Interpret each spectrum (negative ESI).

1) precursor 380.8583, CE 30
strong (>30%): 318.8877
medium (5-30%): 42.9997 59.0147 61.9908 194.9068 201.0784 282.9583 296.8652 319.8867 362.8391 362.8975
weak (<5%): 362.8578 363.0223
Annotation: Likely inorganic or metal-containing ion. Confidence 0.80. The spectrum may be mixed. It comes off at 10.9 min.

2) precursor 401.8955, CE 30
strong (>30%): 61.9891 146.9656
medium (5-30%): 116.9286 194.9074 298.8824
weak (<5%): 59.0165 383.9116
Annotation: Likely inorganic or metal-containing ion. Confidence 0.80. It comes off at 11.0 min.

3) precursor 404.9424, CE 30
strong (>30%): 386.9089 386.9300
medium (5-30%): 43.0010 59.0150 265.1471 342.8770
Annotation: Likely inorganic or metal-containing ion. Confidence 0.80. The spectrum may be mixed. It comes off at 10.7 min.

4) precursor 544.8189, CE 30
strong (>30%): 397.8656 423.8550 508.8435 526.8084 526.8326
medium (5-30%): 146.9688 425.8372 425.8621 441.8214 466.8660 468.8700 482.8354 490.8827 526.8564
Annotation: Losses from the precursor: H2O to 526.8084, HCl to 508.8435. No confident formula. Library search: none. The spectrum may be mixed. It comes off at 10.5 min.

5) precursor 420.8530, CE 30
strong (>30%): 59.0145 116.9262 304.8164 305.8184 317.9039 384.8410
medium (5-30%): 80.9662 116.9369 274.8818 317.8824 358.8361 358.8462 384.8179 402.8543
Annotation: Likely inorganic or metal-containing ion. Confidence 0.80. It comes off at 10.9 min.

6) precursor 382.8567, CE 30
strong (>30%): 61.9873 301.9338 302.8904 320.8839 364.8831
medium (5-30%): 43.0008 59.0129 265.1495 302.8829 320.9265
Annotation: Losses from the precursor: HPO3 to 302.8904. Small ions: 59.0129 C2H3O2-. No confident formula. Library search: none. The spectrum may be mixed. It comes off at 10.4 min.

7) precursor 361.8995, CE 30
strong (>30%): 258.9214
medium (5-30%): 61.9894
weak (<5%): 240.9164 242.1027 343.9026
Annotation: Likely inorganic or metal-containing ion. Confidence 0.80. It comes off at 10.7 min.

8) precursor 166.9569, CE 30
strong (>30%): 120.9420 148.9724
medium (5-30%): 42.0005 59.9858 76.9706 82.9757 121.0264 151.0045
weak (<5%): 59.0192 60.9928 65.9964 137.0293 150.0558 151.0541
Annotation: Likely inorganic or metal-containing ion. Confidence 0.80. The spectrum may be mixed. It comes off at 10.9 min.

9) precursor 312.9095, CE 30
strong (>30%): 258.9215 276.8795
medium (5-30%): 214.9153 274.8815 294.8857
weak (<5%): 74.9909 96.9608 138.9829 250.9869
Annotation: Likely inorganic or metal-containing ion. Confidence 0.80. It comes off at 10.0 min.

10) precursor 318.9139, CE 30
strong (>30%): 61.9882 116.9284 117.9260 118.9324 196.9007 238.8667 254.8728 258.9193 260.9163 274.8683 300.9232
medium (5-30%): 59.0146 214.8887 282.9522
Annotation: Best ion formula, uncertain: C8H3N2O6S3-. Some main peaks are unassigned, so the spectrum may be mixed. It comes off at 11.0 min.

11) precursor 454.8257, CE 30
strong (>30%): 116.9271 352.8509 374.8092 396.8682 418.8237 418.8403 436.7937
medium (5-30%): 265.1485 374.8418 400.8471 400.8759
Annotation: Likely inorganic or metal-containing ion. Confidence 0.80. It comes off at 10.0 min.

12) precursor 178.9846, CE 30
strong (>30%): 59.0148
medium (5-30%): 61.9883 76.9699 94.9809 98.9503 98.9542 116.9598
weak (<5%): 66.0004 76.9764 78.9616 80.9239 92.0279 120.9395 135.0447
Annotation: Likely inorganic or metal-containing ion. Confidence 0.80. The spectrum may be mixed. It comes off at 10.3 min.

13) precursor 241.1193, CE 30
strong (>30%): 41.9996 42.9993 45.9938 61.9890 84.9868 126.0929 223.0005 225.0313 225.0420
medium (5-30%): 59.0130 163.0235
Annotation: Small ions: 126.0929 C7H12NO-, 59.0130 C2H3O2-. No confident formula. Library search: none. The spectrum may be mixed. It comes off at 10.4 min.

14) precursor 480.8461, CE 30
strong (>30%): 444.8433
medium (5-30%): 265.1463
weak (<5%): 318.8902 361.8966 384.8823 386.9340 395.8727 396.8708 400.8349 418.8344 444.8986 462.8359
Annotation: Likely inorganic or metal-containing ion. Confidence 0.80. The spectrum may be mixed. It comes off at 10.2 min.

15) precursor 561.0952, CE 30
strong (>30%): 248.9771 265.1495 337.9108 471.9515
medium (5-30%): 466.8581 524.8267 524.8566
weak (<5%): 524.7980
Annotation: Likely inorganic or metal-containing ion. Confidence 0.80. The spectrum may be mixed. It comes off at 10.3 min.

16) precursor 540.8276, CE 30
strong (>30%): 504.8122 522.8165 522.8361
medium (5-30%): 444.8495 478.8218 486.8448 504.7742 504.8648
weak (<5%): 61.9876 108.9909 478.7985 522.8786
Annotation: Likely inorganic or metal-containing ion. Confidence 0.80. It comes off at 10.0 min.

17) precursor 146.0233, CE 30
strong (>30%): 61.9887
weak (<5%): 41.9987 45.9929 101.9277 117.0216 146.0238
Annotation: Best ion formula, uncertain: C8H4NO2-. Some main peaks are unassigned, so the spectrum may be mixed. It comes off at 11.0 min.

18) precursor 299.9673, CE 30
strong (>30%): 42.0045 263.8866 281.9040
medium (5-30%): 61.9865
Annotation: Likely inorganic or metal-containing ion. Confidence 0.80. The spectrum may be mixed. It comes off at 10.7 min.

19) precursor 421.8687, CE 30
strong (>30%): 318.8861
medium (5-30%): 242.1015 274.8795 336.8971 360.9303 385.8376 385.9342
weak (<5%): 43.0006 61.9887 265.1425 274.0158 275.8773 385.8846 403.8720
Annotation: Likely inorganic or metal-containing ion. Confidence 0.80. It comes off at 10.0 min.

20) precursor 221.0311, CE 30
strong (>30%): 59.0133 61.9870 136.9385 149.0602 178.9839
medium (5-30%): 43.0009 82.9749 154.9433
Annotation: Losses from the precursor: C3H6 to 178.9839. Small ions: 59.0133 C2H3O2-. No confident formula. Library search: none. The spectrum may be mixed. It comes off at 10.4 min.

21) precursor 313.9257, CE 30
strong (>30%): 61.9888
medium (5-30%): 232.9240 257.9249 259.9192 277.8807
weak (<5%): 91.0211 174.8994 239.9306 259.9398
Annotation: Likely inorganic or metal-containing ion. Confidence 0.80. The spectrum may be mixed. It comes off at 10.1 min.

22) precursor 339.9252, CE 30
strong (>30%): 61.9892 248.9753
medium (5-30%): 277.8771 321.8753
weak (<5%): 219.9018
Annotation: Likely inorganic or metal-containing ion. Confidence 0.80. It comes off at 10.0 min.

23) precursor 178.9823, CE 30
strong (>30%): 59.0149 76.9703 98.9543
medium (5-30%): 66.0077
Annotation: Likely inorganic or metal-containing ion. This scan alone may not settle the call. Confidence 0.78. It comes off at 10.4 min.

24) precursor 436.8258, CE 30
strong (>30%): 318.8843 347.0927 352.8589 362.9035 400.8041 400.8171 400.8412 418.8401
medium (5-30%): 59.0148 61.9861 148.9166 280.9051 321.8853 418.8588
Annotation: Losses from the precursor: 2 H2O to 400.8041. Small ions: 59.0148 C2H3O2-. No confident formula. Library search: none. The spectrum may be mixed. It comes off at 10.7 min.

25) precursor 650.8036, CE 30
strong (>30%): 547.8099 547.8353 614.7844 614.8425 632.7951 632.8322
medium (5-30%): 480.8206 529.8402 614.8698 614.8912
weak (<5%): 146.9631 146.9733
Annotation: Losses from the precursor: H2O to 632.7951, 2 H2O to 614.7844. No confident formula. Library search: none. It comes off at 10.3 min.

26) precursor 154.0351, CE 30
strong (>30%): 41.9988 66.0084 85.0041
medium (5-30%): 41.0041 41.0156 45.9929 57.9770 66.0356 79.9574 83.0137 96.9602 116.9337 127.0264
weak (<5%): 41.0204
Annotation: Small ions: 66.0356 C4H4N-, 41.0041 C2HO-. No confident formula. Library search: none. It comes off at 11.0 min.

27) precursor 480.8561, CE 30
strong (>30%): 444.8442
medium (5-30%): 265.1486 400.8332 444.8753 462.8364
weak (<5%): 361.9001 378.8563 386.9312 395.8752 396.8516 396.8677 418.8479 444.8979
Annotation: Likely inorganic or metal-containing ion. Confidence 0.80. It comes off at 10.1 min.

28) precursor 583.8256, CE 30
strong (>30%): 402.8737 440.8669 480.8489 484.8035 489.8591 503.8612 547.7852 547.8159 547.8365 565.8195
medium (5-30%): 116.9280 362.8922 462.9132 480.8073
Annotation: Losses from the precursor: HPO3 to 503.8612. No confident formula. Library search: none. It comes off at 10.5 min.

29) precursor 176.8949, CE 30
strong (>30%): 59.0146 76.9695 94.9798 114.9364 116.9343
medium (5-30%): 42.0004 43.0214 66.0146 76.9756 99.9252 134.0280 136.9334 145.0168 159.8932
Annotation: No confident formula. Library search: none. The spectrum may be mixed. It comes off at 11.1 min.

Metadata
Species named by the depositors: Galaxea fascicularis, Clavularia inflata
Instrument: ABI Sciex 6600 TripleTOF
Time: 72 h
Treatment: control (27 °C)
Material: whole coral holobiont
Method: HILIC, negative mode
Sample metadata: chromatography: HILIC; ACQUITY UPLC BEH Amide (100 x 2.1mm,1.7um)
Project: Lineage-Specific Thermal Tolerance Mechanisms in Stony and Soft Corals: Insights from Photophysiology and Metabolomics
